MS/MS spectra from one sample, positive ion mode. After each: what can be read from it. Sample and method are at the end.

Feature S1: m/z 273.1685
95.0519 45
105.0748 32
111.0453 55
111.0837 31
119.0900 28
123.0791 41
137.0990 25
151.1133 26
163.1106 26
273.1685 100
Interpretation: Unassigned. tR 145 s.

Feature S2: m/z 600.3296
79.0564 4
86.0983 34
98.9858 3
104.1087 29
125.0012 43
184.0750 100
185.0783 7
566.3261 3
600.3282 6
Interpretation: Best ion formula, uncertain: C30H51NO9P+. This scan alone may not settle the call. tR 162 s.

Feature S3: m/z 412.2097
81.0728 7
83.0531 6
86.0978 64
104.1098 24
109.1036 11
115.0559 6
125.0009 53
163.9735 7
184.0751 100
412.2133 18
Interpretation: Likely formula C17H34NO8P ([M+H]+, ion C17H35NO8P+). This scan alone may not settle the call. tR 141 s.
Assigned peaks: 412.2133: precursor | 163.9735: C3H3NO5P+

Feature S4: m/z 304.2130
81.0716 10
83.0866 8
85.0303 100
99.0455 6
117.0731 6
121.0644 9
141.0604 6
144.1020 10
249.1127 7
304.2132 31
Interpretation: Best ion formula, uncertain: C15H30NO5+. Much of the strong signal is not assigned to this ion. tR 143 s.

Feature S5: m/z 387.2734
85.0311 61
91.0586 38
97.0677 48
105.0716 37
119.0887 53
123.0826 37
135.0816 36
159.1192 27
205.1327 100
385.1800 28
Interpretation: The ion is C20H36N4NaO2+. This scan alone may not settle the call. Much of the strong signal is not assigned to this ion. tR 152 s.

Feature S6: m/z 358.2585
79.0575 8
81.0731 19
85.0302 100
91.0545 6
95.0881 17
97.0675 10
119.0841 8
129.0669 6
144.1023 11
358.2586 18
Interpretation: Best ion formula, uncertain: C19H36NO5+. Much of the strong signal is not assigned to this ion. tR 151 s.

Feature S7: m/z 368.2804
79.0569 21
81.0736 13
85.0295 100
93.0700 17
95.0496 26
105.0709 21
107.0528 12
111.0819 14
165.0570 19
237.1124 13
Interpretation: Best ion formula, uncertain: C21H38NO4+. tR 159 s.

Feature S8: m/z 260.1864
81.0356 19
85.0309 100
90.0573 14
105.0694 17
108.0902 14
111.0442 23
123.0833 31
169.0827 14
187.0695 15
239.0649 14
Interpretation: Best ion formula, uncertain: C13H26NO4+. This scan alone may not settle the call. Much of the strong signal is not assigned to this ion. tR 144 s.

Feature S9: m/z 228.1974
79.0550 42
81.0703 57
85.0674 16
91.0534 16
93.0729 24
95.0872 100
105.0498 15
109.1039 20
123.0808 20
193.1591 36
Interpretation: Best ion formula, uncertain: C13H26NO2+. This scan alone may not settle the call. Much of the strong signal is not assigned to this ion. tR 159 s.

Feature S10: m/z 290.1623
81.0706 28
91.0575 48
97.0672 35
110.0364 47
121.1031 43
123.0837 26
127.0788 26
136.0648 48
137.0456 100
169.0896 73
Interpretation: By mass alone: 81.0706 C6H9+. tR 141 s.

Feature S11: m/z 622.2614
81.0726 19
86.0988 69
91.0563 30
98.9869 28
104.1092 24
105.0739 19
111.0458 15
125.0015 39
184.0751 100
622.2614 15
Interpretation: No confident match or formula. tR 146 s.

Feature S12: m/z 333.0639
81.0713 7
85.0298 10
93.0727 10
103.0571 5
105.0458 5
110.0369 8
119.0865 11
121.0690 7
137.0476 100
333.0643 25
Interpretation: [M+Na]+ of C12H14N4O4S; a weak lead is Sulfadimethoxine, COc1cc(NS(=O)(=O)c2ccc(N)cc2)nc(OC)n1 or something close to it. This ion alone may not settle the call. tR 151 s.
Assigned peaks: 333.0643: precursor | 137.0476: C7H7NO2+• | 119.0865: C9H11+ | 105.0458: C6H5N2+ | 103.0571: C5H11S+

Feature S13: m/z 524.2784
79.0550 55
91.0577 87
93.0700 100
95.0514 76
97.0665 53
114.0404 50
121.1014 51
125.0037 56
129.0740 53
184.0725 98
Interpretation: By mass alone: 121.1014 C9H13+, 93.0700 C7H9+, 79.0550 C6H7+. tR 158 s.

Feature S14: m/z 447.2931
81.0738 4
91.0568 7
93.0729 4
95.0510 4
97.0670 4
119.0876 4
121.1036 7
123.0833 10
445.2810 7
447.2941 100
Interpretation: No annotation. tR 154 s.

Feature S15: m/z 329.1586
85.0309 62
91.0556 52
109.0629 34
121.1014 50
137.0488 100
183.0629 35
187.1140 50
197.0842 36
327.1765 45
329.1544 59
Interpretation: By mass alone: 121.1014 C9H13+. tR 145 s.

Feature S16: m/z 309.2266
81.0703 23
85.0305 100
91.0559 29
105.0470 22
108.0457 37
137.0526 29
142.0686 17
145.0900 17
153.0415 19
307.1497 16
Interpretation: By mass alone: 81.0703 C6H9+. tR 147 s.

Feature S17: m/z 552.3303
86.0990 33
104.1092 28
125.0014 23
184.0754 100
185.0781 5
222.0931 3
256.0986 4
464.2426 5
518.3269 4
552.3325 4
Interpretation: Best ion formula, uncertain: C26H51NO9P+. This scan alone may not settle the call. tR 160 s.
Assigned peaks: 552.3325: precursor | 464.2426: C21H39NO8P+

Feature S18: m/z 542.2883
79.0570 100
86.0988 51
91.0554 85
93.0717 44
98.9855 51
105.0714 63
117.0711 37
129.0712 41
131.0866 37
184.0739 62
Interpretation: Best ion formula, uncertain: C27H45NO8P+. tR 162 s.

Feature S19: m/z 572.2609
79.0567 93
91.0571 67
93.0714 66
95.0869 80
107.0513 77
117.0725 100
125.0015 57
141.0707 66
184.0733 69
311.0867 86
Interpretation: By mass alone: 141.0707 C11H9+. tR 148 s.

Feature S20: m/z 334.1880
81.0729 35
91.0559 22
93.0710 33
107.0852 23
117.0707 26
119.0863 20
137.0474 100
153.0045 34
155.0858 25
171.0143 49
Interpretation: By mass alone: 155.0858 C12H11+, 119.0863 C9H11+, 117.0707 C9H9+, 107.0852 C8H11+. tR 155 s.

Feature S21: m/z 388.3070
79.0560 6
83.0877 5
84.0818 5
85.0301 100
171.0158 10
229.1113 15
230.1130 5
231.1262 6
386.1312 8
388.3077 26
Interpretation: Best ion formula, uncertain: C21H42NO5+. This scan alone may not settle the call. Much of the strong signal is not assigned to this ion. tR 163 s.

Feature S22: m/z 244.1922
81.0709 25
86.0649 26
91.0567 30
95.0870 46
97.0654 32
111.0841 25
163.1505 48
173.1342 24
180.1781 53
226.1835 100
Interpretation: Best ion formula, uncertain: C13H26NO3+. Much of the strong signal is not assigned to this ion. tR 153 s.

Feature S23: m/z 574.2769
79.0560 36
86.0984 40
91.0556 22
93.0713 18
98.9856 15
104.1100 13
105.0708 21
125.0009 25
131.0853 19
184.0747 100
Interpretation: By mass alone: 131.0853 C10H11+, 105.0708 C8H9+. tR 155 s.

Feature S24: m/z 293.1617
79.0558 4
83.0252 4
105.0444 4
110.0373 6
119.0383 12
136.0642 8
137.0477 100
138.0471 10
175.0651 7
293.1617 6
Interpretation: Ranked ion formulas (unconfirmed): C14H21N4O3+ 0.10. tR 146 s.

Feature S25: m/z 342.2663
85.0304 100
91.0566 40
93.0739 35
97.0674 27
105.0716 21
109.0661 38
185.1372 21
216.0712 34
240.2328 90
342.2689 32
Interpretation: The ion is C19H36NO4+. This scan alone may not settle the call. Much of the strong signal is not assigned to this ion. tR 158 s.

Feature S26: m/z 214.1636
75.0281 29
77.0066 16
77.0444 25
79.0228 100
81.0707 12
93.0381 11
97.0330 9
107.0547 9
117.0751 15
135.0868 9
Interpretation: By mass alone: 81.0707 C6H9+. tR 156 s.

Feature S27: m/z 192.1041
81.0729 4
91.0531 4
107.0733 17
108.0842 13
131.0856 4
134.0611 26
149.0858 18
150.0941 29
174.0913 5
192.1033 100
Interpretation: Neutral losses: C2H2O to 150.0941. tR 142 s.

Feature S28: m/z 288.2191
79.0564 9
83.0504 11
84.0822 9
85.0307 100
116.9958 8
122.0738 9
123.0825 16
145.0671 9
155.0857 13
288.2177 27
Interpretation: Best ion formula, uncertain: C15H30NO4+. This scan alone may not settle the call. Much of the strong signal is not assigned to this ion. tR 148 s.

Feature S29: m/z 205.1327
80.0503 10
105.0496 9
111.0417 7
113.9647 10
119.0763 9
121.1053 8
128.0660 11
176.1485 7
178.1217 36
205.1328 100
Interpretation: Best ion formula, uncertain: C12H17N2O+. This scan alone may not settle the call. tR 151 s.

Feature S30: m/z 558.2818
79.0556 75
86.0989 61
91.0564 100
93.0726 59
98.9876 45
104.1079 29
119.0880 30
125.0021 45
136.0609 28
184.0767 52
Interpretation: By mass alone: 104.1079 C5H14NO+. tR 156 s.

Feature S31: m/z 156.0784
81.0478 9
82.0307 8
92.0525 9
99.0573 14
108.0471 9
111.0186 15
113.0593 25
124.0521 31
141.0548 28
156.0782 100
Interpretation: Likely formula C6H9N3O2 ([M+H]+, ion C6H10N3O2+). tR 149 s.

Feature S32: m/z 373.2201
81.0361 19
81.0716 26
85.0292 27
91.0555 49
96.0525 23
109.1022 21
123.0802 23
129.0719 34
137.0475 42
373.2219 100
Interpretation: Best ion formula, uncertain: C19H33O7+. This scan alone may not settle the call. Much of the strong signal is not assigned to this ion. tR 156 s.

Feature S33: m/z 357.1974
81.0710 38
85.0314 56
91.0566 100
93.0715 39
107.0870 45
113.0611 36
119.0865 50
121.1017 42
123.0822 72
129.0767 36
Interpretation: By mass alone: 121.1017 C9H13+, 119.0865 C9H11+. tR 157 s.

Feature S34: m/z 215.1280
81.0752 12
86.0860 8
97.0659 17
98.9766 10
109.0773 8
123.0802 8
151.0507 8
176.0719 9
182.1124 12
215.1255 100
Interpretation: Neutral losses: C5H7NO3 to 86.0860. tR 140 s.

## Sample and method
Organism: Mus musculus
Instrument: maXis
Health: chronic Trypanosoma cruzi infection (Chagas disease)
Material: heart tissue
Data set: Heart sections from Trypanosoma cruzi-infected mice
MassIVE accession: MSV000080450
